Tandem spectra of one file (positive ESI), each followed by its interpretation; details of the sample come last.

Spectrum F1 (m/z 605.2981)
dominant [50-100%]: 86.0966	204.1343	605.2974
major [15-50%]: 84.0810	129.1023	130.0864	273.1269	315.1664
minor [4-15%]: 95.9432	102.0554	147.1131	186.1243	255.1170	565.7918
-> Likely formula C25H44N6O9S ([M+H]+, ion C25H45N6O9S+). Class: Polypeptides. Confidence 0.80. RT = 2.1 min

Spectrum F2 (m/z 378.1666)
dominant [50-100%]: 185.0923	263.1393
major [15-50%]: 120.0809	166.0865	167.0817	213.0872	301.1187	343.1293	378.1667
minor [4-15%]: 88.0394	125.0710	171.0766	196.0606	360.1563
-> Precursor loses H2O + NH3 to 343.1293. Tentatively Asp-Pro-Phe, NC(CC(=O)O)C(=O)N1CCCC1C(=O)NC(Cc1ccccc1)C(=O)O or a related isomer (C18H23N3O6, [M+H]+). Class: Polypeptides. Confidence 0.54. RT = 2.1 min.
Ranked candidates for C18H23N3O6 [M+H]+: 0.54 Asp-Pro-Phe, NC(CC(=O)O)C(=O)N1CCCC1C(=O)NC(Cc1ccccc1)C(=O)O; 0.46 none of these

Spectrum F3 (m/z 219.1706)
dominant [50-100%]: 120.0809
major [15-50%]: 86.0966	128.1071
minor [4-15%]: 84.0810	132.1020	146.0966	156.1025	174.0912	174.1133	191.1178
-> Precursor loses C3H9NO2 to 128.1071. Best ion formula, uncertain: C10H23N2O3+. Confidence 0.60. RT = 1.9 min

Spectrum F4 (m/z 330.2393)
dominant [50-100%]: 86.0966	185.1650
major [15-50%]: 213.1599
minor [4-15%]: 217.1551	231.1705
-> Tentatively Ile-Val-Val, CCC(C)C(N)C(=O)NC(C(=O)NC(C(=O)O)C(C)C)C(C)C or a related isomer (C16H31N3O4, [M+H]+). Class: Polypeptides. Confidence 0.52. RT = 2.1 min.
Ranked candidates for C16H31N3O4 [M+H]+: 0.22 Ile-Val-Val, CCC(C)C(N)C(=O)NC(C(=O)NC(C(=O)O)C(C)C)C(C)C; 0.19 Leu-Val-Val, CC(C)CC(N)C(=O)NC(C(=O)NC(C(=O)O)C(C)C)C(C)C; 0.03 Val-Leu-Val, CC(C)CC(NC(=O)C(N)C(C)C)C(=O)NC(C(=O)O)C(C)C; 0.56 none of these

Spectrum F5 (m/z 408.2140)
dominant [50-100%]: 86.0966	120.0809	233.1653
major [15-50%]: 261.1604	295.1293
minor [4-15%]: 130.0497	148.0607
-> Likely formula C20H29N3O6 ([M+H]+, ion C20H30N3O6+). Class: Polypeptides. Confidence 1.00. RT = 2.0 min.
Ranked candidates for C20H29N3O6 [M+H]+: 0.28 Leu-Phe-Glu, CC(C)CC(N)C(=O)NC(Cc1ccccc1)C(=O)NC(CCC(=O)O)C(=O)O; 0.17 Ile-Phe-Glu, CCC(C)C(N)C(=O)NC(Cc1ccccc1)C(=O)NC(CCC(=O)O)C(=O)O; 0.55 none of these

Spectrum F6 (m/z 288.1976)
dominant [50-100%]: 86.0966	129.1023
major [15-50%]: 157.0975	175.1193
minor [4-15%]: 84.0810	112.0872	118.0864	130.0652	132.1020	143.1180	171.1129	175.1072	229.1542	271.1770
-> Fragments with one fitting formula: 130.0652 C9H8N+, 118.0864 C5H12NO2+, 86.0966 C5H12N+. Commonly read as 86.0966 (leucine or isoleucine immonium), though other structures fit. RT = 1.9 min

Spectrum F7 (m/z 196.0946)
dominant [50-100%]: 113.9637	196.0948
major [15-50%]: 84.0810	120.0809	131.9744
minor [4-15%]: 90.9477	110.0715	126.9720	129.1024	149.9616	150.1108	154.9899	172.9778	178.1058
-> Likely formula C8H15NO3 ([M+Na]+, ion C8H15NNaO3+). RT = 2.1 min

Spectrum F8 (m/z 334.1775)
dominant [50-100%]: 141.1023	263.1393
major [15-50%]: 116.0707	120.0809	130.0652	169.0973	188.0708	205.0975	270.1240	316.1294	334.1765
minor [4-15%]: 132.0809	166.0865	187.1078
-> Tentatively Ala-Pro-Phe, CC(N)C(=O)N1CCCC1C(=O)NC(Cc1ccccc1)C(=O)O or a related isomer (C17H23N3O4, [M+H]+). Confidence 0.56. RT = 2.0 min.
Ranked candidates for C17H23N3O4 [M+H]+: 0.56 Ala-Pro-Phe, CC(N)C(=O)N1CCCC1C(=O)NC(Cc1ccccc1)C(=O)O; 0.44 none of these

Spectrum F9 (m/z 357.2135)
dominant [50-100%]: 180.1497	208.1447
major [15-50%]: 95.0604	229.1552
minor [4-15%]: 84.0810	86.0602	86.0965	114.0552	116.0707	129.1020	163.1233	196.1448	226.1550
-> Best ion formula, uncertain: C16H29N4O5+. The call may need more than this one scan. Confidence 0.70. RT = 1.9 min

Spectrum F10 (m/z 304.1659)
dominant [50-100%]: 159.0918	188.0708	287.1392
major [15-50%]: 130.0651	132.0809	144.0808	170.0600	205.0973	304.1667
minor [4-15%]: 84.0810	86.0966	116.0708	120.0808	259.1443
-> Precursor loses NH3 to 287.1392. [M+H]+ of C16H21N3O3; probably tryptophylvaline, CC(C)C(NC(=O)C(N)Cc1c[nH]c2ccccc12)C(=O)O or a near isomer. Class: Carboxylic acids and derivatives. Confidence 0.73. RT = 2.2 min.
Ranked candidates for C16H21N3O3 [M+H]+: 0.73 tryptophylvaline, CC(C)C(NC(=O)C(N)Cc1c[nH]c2ccccc12)C(=O)O; 0.27 none of these

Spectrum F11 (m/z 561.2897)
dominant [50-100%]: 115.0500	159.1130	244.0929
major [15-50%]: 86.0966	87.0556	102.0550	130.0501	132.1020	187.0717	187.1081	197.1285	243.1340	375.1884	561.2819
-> Tentatively CCC(C)C(NC(=O)C(CCC(=O)O)NC(=O)C(CO)NC(=O)CNC(=O)CNC(=O)C(N)C(C)C)C(=O)O or a related isomer (C23H40N6O10, [M+H]+). Confidence 0.52. RT = 2.0 min

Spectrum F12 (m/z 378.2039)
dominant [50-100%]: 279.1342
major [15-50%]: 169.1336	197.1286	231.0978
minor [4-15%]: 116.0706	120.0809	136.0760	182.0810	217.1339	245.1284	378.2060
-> Tentatively Val-Pro-Tyr, CC(C)C(N)C(=O)N1CCCC1C(=O)NC(Cc1ccc(O)cc1)C(=O)O or a related isomer (C19H27N3O5, [M+H]+). Class: Carboxylic acids and derivatives. Confidence 0.67. RT = 1.8 min.
Ranked candidates for C19H27N3O5 [M+H]+: 0.67 Val-Pro-Tyr, CC(C)C(N)C(=O)N1CCCC1C(=O)NC(Cc1ccc(O)cc1)C(=O)O; 0.33 none of these

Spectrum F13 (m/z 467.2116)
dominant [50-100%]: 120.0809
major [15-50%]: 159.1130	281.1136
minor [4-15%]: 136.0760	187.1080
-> Best ion formula, uncertain: C21H31N4O8+. A better scan would help confirm this. Confidence 0.60. RT = 2.1 min

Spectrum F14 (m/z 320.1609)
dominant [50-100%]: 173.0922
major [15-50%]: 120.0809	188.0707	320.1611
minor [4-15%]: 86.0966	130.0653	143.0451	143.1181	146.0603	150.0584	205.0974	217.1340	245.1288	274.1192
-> Best ion formula, uncertain: C16H22N3O4+. Confidence 0.59. RT = 2.0 min.
Ranked candidates for C16H21N3O4 [M+H]+: 0.14 Pro-Gly-Phe, O=C(CNC(=O)C1CCCN1)NC(Cc1ccccc1)C(=O)O; 0.86 none of these

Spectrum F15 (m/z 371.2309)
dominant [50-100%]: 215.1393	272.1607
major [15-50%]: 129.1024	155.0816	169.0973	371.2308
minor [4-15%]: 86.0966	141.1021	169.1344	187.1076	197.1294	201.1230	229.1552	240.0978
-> Likely formula C17H30N4O5 ([M+H]+, ion C17H31N4O5+). Class: Polypeptides. Confidence 0.87. RT = 1.9 min.
Ranked candidates for C17H30N4O5 [M+H]+: 0.13 CC(C)C(N)C(=O)NCC(=O)N1CCCC1C(=O)NC(C(=O)O)C(C)C (in silico); 0.12 CC(C)C(N)C(=O)N1CCCC1C(=O)NCC(=O)NC(C(=O)O)C(C)C; 0.75 none of these

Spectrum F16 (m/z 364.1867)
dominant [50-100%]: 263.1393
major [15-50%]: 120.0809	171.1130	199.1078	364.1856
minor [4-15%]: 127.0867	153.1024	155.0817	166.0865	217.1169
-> [M+H]+ of C18H25N3O5; probably Thr-Pro-Phe, CC(O)C(N)C(=O)N1CCCC1C(=O)NC(Cc1ccccc1)C(=O)O or a near isomer. Class: Polypeptides. Confidence 0.76. RT = 2.1 min.
Ranked candidates for C18H25N3O5 [M+H]+: 0.76 Thr-Pro-Phe, CC(O)C(N)C(=O)N1CCCC1C(=O)NC(Cc1ccccc1)C(=O)O; 0.24 none of these

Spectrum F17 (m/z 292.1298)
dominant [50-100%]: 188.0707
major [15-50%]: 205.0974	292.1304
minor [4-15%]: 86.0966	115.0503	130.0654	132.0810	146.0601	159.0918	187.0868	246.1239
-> Precursor loses CH2O2 to 246.1239. [M+H]+ of C14H17N3O4; probably NC(CO)C(=O)NC(Cc1c[nH]c2ccccc12)C(=O)O or a near isomer. Class: Carboxylic acids and derivatives. Confidence 0.72. RT = 1.8 min.
Ranked candidates for C14H17N3O4 [M+H]+: 0.72 NC(CO)C(=O)NC(Cc1c[nH]c2ccccc12)C(=O)O; 0.28 none of these

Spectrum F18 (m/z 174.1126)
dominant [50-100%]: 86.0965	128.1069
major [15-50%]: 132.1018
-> Precursor loses C2H2O to 132.1018, CH2O2 to 128.1069. Tentatively N-acetyl-l-leucine, CC(=O)NC(CC(C)C)C(=O)O or a related isomer (C8H15NO3, [M+H]+). Class: Carboxylic acids and derivatives. Confidence 0.63. RT = 1.9 min.
Ranked candidates for C8H15NO3 [M+H]+: 0.63 N-acetyl-l-leucine, CC(=O)NC(CC(C)C)C(=O)O; 0.06 N-Acetyl-allo-isoleucine, CCC(C)C(NC(C)=O)C(=O)O; 0.06 N-acetyl-d-norleucine, CCCCC(NC(C)=O)C(=O)O; 0.25 none of these

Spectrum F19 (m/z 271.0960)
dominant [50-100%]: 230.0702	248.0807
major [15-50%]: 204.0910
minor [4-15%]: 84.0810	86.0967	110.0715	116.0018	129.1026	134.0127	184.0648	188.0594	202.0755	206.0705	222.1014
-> Reads as calcium adduct ion (CaC10H19N2O4+). Confidence 0.57. RT = 1.9 min

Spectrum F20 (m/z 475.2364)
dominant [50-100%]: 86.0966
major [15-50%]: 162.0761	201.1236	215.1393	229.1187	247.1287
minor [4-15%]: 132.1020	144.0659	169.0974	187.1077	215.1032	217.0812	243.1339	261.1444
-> Fragments with one fitting formula: 144.0659 C6H10NO3+, 86.0966 C5H12N+. Commonly read as 86.0966 (leucine or isoleucine immonium), though other structures fit. RT = 2.0 min

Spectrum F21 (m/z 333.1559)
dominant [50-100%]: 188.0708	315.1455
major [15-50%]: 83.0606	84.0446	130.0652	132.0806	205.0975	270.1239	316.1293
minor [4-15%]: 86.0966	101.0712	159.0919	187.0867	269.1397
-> Precursor loses NH3 to 316.1293, H2O to 315.1455, CH2O2 + H2O to 269.1397. Tentatively Glutaminyl-tryptophan, NC(=O)CCC(N)C(=O)NC(Cc1c[nH]c2ccccc12)C(=O)O or a related isomer (C16H20N4O4, [M+H]+). Class: Carboxylic acids and derivatives. Confidence 0.65. RT = 1.9 min.
Ranked candidates for C16H20N4O4 [M+H]+: 0.65 Glutaminyl-tryptophan, NC(=O)CCC(N)C(=O)NC(Cc1c[nH]c2ccccc12)C(=O)O; 0.04 NC(=O)C(N)CCC(=O)NC(Cc1c[nH]c2ccccc12)C(=O)O; 0.31 none of these

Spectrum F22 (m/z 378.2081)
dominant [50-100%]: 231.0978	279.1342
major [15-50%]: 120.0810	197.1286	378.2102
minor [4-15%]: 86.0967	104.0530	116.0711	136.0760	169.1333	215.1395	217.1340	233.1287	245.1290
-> Fragments with one fitting formula: 136.0760 C8H10NO+, 120.0810 C8H10N+, 86.0967 C5H12N+. Commonly read as 120.0810 (phenylalanine immonium), though other structures fit. RT = 1.9 min

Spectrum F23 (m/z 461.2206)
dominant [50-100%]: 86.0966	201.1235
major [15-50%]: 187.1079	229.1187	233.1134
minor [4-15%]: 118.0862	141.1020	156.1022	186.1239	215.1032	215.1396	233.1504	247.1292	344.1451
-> Fragments with one fitting formula: 156.1022 C8H14NO2+, 118.0862 C5H12NO2+, 86.0966 C5H12N+. Commonly read as 86.0966 (leucine or isoleucine immonium), though other structures fit. RT = 2.1 min

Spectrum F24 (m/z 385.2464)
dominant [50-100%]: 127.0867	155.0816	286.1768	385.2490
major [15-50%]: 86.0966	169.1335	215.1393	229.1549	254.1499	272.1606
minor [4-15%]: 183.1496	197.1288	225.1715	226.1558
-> Fragments with one fitting formula: 86.0966 C5H12N+. Commonly read as 86.0966 (leucine or isoleucine immonium), though other structures fit. RT = 2.2 min

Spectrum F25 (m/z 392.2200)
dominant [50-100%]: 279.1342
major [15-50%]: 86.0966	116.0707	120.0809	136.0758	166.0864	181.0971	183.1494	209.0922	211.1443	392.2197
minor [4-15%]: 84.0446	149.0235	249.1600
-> Tentatively Ile-Pro-Tyr, CCC(C)C(N)C(=O)N1CCCC1C(=O)NC(Cc1ccc(O)cc1)C(=O)O or a related isomer (C20H29N3O5, [M+H]+). Confidence 0.51. RT = 2.1 min

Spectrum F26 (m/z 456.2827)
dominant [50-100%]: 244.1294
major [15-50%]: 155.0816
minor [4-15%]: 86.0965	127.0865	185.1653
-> Best ion formula, uncertain: C21H38N5O6+. Confidence 0.83. RT = 1.8 min

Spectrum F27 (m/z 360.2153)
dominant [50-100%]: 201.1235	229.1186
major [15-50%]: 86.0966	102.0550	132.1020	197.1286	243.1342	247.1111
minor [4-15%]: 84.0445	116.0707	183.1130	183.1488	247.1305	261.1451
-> Tentatively Leu-Glu-Val, CC(C)CC(N)C(=O)NC(CCC(=O)O)C(=O)NC(C(=O)O)C(C)C or a related isomer (C16H29N3O6, [M+H]+). Confidence 0.50. RT = 2.1 min

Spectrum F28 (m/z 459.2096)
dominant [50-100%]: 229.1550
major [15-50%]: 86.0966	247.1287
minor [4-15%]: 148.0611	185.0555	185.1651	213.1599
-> Fragments with one fitting formula: 86.0966 C5H12N+. Commonly read as 86.0966 (leucine or isoleucine immonium), though other structures fit. Candidate ion formulas, none certain: C19H31N4O9+, score 0.22. RT = 1.9 min

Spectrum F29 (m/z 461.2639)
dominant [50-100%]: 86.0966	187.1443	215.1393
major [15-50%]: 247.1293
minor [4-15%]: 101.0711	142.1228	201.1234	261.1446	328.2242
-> Likely formula C20H36N4O8 ([M+H]+, ion C20H37N4O8+). A better scan would help confirm this. Confidence 0.74. RT = 2.0 min

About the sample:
Source: Bacillus subtilis
Acquired on: Q Exactive
Study: Bacillus-Fungus interaction IV
